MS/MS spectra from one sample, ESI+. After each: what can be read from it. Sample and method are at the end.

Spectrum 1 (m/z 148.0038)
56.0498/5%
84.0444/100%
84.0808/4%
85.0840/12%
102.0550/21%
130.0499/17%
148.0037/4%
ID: The ion is C2H7NNaO3S+. Another ion of the same compound would help confirm this. Some main peaks are unassigned, so the spectrum may be mixed. Eluted at 0.3 min.

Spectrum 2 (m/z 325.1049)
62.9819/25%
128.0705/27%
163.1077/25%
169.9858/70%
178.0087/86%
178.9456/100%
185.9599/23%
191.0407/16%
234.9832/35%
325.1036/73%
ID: Small ions: 163.1077 C6H15N2O3+, 128.0705 C6H10NO2+. Eluted at 0.3 min.

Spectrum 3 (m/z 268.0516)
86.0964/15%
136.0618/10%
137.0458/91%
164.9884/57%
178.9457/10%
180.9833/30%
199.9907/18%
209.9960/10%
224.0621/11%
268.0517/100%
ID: Losses from the precursor: CO2 to 224.0621. Tentative composition C9H15KN3O2S+. Another ion of the same compound would help confirm this. Eluted at 0.3 min.

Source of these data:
Sample origin: Mus musculus
Instrument: Q Exactive
Study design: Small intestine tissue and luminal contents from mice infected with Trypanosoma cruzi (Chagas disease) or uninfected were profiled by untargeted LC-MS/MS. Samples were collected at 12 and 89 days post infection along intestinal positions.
Distance from anus: 15 cm
Setting: ileum
Health: healthy
Treatment: uninfected control
Method: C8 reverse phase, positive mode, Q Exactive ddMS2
Material: small intestine tissue
Time: 89 days post infection
Dataset: Mice GIMap Small-Intestine Positive
Repository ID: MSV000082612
